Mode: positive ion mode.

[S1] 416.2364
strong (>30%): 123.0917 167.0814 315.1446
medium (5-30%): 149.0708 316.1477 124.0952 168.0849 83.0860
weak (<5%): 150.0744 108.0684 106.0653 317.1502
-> Ion formula probably C22H31N4O4+. What was isolated is the M+1 isotope of that ion. (p = 0.54). Observed at 202 s.

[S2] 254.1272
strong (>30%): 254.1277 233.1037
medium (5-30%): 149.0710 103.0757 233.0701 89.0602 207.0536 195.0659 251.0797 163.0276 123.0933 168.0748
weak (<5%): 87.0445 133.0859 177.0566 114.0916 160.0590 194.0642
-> By mass alone: 123.0933 C7H11N2+, 89.0602 C4H9O2+, 87.0445 C4H7O2+. No confident formula. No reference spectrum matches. Observed at 207 s.

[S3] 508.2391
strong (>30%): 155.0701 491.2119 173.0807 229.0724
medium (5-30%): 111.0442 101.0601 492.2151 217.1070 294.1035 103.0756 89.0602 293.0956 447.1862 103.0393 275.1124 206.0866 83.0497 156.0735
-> Likely formula C22H34O12 ([M+NH4]+, ion C22H38NO12+). Class: Carboxylic acids and derivatives. (p = 0.83). Observed at 259 s.
Peaks: 83.0497 C5H7O+; 89.0602 C4H9O2+; 101.0601 C5H9O2+; 103.0393 C4H7O3+; 103.0756 C5H11O2+; 111.0442 C6H7O2+; 173.0807 C8H13O4+; 217.1070 C10H17O5+; 229.0724 C10H13O6+; 275.1124 C12H19O7+; 447.1862 C20H31O11+ loss of C2H7NO; 491.2119 C22H35O12+ loss of NH3

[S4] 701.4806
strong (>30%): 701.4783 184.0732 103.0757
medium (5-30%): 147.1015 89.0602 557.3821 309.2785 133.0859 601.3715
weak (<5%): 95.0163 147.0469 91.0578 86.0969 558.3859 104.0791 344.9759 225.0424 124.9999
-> By mass alone: 89.0602 C4H9O2+, 86.0969 C5H12N+. No confident formula. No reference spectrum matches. Observed at 494 s.

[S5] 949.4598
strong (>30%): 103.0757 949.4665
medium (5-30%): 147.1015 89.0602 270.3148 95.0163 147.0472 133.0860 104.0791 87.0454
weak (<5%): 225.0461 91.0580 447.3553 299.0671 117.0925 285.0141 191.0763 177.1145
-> By mass alone: 89.0602 C4H9O2+, 87.0454 C4H7O2+. No confident formula. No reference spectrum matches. Observed at 547 s.

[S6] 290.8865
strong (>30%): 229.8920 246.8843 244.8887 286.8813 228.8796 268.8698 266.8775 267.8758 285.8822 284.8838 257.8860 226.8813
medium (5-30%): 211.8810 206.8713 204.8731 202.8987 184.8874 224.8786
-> Reads as inorganic or metal-containing ion. (p = 0.80). Observed at 661 s.

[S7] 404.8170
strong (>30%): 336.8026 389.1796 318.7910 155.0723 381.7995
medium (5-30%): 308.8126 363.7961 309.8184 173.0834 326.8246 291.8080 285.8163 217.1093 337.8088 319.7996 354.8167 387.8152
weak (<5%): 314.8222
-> Reads as inorganic or metal-containing ion. (p = 0.80). Observed at 675 s.

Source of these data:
Organism: Homo sapiens
Acquired on: Q Exactive
Preparation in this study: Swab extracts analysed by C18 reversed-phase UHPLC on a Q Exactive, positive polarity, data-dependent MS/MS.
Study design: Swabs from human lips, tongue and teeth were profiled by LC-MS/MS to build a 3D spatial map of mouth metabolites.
Material: mouth swab
Method: C18 RP-UHPLC, Q Exactive, positive mode
Project: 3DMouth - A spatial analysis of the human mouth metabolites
Keywords: Human, Swab, Mouth, Teeth
